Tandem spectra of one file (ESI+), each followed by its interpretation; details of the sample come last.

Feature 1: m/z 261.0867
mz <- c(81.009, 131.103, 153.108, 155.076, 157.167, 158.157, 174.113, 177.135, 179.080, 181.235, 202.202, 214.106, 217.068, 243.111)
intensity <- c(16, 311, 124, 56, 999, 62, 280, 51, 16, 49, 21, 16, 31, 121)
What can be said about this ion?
Ion formula C8H18N2NaO4S+; adduct and structure open. This scan alone may not settle the call. Much of the strong signal is not assigned to this ion. Elutes at 112 s.

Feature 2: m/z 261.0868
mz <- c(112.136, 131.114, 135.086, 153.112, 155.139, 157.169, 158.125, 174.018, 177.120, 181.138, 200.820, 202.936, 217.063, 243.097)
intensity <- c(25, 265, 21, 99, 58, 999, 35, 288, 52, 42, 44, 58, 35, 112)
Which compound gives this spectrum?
Ion formula C8H18N2NaO4S+; adduct and structure open. This scan alone may not settle the call. Much of the strong signal is not assigned to this ion. Elutes at 108 s.

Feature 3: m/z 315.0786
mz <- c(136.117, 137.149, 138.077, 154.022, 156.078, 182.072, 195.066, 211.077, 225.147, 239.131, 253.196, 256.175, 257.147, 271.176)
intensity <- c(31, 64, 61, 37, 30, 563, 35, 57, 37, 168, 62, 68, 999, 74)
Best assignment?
Ion formula probably C10H16N2NaO8+. This scan alone may not settle the call. Much of the strong signal is not assigned to this ion. Elutes at 115 s.

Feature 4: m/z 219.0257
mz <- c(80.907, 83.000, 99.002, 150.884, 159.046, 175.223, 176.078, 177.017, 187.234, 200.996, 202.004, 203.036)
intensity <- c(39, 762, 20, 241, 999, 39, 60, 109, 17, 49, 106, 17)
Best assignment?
Likely inorganic or metal-containing ion. This scan alone may not settle the call. Elutes at 112 s.

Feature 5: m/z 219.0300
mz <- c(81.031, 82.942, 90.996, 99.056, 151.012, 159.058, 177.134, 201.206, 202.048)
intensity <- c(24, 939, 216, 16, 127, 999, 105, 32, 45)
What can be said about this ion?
Likely inorganic or metal-containing ion. This scan alone may not settle the call. Elutes at 109 s.

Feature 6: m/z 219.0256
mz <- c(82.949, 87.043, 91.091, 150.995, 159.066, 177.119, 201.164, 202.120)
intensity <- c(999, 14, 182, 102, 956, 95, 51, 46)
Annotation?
Likely inorganic or metal-containing ion. This scan alone may not settle the call. Elutes at 111 s.

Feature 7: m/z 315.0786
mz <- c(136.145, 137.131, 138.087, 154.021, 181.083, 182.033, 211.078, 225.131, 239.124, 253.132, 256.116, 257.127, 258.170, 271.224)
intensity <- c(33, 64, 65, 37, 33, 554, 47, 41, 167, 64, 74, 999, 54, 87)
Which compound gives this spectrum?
Ion formula probably C10H16N2NaO8+. This scan alone may not settle the call. Much of the strong signal is not assigned to this ion. Elutes at 120 s.

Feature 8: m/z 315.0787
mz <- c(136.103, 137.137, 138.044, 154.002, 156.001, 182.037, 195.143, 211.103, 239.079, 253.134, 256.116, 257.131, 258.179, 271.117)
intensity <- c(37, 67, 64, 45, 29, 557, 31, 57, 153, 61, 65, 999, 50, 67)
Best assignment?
Ion formula probably C10H16N2NaO8+. This scan alone may not settle the call. Much of the strong signal is not assigned to this ion. Elutes at 119 s.

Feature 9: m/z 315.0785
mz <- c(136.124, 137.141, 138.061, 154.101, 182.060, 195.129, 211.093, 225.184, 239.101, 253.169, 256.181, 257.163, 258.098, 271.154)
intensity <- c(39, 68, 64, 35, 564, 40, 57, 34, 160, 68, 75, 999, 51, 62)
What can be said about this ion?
Ion formula probably C10H16N2NaO8+. This scan alone may not settle the call. Much of the strong signal is not assigned to this ion. Elutes at 121 s.

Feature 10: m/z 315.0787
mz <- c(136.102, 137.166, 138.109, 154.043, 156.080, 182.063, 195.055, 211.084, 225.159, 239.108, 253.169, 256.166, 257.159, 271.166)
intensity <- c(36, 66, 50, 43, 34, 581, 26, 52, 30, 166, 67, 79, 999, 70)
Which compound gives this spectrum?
Ion formula probably C10H16N2NaO8+. This scan alone may not settle the call. Much of the strong signal is not assigned to this ion. Elutes at 117 s.

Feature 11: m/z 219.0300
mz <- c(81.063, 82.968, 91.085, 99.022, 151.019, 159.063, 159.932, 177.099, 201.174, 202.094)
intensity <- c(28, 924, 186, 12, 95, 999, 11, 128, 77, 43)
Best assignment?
Likely inorganic or metal-containing ion. This scan alone may not settle the call. Elutes at 110 s.

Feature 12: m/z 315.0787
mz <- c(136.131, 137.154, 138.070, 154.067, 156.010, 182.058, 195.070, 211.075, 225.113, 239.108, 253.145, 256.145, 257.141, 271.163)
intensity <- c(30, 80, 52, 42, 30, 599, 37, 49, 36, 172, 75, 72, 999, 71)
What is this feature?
Ion formula probably C10H16N2NaO8+. This scan alone may not settle the call. Much of the strong signal is not assigned to this ion. Elutes at 114 s.

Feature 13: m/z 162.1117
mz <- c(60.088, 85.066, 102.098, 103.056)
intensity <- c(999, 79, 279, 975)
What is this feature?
Ion formula C7H16NO3+; adduct and structure open. This scan alone may not settle the call. Much of the strong signal is not assigned to this ion. Elutes at 113 s.

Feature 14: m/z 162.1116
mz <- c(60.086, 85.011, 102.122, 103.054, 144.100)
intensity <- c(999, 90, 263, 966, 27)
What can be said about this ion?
Ion formula probably C7H16NO3+. This scan alone may not settle the call. Much of the strong signal is not assigned to this ion. Elutes at 118 s.

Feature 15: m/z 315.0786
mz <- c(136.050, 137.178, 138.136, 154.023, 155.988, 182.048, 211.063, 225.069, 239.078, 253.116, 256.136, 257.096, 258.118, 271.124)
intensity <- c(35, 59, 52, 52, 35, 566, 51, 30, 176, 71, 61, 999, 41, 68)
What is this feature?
Ion formula C10H16N2NaO8+; adduct and structure open. This scan alone may not settle the call. Much of the strong signal is not assigned to this ion. Elutes at 116 s.

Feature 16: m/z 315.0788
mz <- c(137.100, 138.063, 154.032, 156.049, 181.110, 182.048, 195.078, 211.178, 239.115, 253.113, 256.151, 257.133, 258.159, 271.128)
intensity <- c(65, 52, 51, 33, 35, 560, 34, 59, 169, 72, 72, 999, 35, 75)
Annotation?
Ion formula probably C10H16N2NaO8+. Much of the strong signal is not assigned to this ion. Elutes at 116 s.

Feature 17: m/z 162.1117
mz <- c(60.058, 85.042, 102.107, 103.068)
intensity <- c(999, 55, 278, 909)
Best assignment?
Ion formula probably C7H16NO3+. This scan alone may not settle the call. Much of the strong signal is not assigned to this ion. Elutes at 117 s.

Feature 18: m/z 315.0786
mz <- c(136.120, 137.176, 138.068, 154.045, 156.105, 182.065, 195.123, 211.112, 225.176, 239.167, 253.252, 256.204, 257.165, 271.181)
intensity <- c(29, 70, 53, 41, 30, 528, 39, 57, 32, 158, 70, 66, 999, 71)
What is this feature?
Ion formula probably C10H16N2NaO8+. This scan alone may not settle the call. Much of the strong signal is not assigned to this ion. Elutes at 113 s.

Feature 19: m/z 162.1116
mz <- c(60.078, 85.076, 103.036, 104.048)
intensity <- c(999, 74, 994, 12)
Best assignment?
Ion formula C7H16NO3+; adduct and structure open. This scan alone may not settle the call. Much of the strong signal is not assigned to this ion. Elutes at 116 s.

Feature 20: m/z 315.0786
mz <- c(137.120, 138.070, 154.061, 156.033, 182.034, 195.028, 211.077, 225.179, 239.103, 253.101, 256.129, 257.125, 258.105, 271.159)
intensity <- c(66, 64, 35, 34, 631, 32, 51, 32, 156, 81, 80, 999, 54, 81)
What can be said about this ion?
Ion formula probably C10H16N2NaO8+. This scan alone may not settle the call. Much of the strong signal is not assigned to this ion. Elutes at 121 s.

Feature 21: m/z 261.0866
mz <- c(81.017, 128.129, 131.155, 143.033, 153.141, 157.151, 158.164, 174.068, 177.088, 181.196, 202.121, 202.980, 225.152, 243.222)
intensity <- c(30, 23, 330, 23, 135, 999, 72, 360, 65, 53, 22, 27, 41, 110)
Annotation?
Ion formula C8H18N2NaO4S+; adduct and structure open. This scan alone may not settle the call. Much of the strong signal is not assigned to this ion. Elutes at 113 s.

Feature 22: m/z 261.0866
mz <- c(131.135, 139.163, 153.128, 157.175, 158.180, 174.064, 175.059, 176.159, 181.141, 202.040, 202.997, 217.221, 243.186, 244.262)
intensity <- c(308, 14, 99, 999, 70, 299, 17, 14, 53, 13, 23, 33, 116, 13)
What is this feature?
Ion formula C8H18N2NaO4S+; adduct and structure open. This scan alone may not settle the call. Much of the strong signal is not assigned to this ion. Elutes at 111 s.

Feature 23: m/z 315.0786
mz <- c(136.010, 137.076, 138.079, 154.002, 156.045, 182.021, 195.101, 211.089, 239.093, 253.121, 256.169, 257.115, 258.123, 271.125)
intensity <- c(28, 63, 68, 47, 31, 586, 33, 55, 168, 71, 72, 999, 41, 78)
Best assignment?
Ion formula probably C10H16N2NaO8+. This scan alone may not settle the call. Much of the strong signal is not assigned to this ion. Elutes at 124 s.

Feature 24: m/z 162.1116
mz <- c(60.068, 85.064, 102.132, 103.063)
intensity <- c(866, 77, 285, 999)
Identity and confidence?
Ion formula probably C7H16NO3+. This scan alone may not settle the call. Much of the strong signal is not assigned to this ion. Elutes at 115 s.

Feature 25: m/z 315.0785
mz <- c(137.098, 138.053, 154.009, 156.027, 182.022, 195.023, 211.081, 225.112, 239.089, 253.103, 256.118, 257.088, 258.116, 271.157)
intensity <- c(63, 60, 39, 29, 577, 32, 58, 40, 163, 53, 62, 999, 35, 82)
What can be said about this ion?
[M+Na]+ of C10H16N2O8, probably EDTA, O=C(O)CN(CCN(CC(=O)O)CC(=O)O)CC(=O)O. This scan alone may not settle the call. Elutes at 125 s.
Candidates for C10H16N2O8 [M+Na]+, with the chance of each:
EDTA, O=C(O)CN(CCN(CC(=O)O)CC(=O)O)CC(=O)O (82%)
none of these (18%)
Peaks:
211.081: C7H15O7+
138.053: C5H9NNaO2+

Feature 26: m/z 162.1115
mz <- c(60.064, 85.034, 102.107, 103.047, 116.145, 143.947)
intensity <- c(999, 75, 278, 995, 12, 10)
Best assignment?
Ion formula probably C7H16NO3+. This scan alone may not settle the call. Much of the strong signal is not assigned to this ion. Elutes at 125 s.

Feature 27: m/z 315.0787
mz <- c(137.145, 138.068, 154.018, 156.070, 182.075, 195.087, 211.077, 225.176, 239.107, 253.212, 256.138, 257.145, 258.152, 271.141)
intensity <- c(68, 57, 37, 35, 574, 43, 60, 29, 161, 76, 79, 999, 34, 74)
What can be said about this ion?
Ion formula probably C10H16N2NaO8+. This scan alone may not settle the call. Much of the strong signal is not assigned to this ion. Elutes at 118 s.

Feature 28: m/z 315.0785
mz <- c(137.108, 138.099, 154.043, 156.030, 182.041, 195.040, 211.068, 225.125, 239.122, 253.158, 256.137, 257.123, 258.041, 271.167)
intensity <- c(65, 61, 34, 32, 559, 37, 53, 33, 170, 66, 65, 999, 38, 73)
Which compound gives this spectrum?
Ion formula probably C10H16N2NaO8+. This scan alone may not settle the call. Much of the strong signal is not assigned to this ion. Elutes at 122 s.

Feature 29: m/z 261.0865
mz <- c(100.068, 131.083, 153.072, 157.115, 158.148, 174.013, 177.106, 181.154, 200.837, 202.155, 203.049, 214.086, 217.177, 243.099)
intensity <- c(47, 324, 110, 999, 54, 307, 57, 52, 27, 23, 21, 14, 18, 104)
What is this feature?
Ion formula C8H18N2NaO4S+; adduct and structure open. This scan alone may not settle the call. Elutes at 110 s.

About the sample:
Organism: Homo sapiens
Mass spectrometer: LTQ Orbitrap Velos (Thermo Scientific)
Study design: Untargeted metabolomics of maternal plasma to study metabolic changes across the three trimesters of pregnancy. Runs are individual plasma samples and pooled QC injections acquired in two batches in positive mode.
Material: maternal plasma
Study: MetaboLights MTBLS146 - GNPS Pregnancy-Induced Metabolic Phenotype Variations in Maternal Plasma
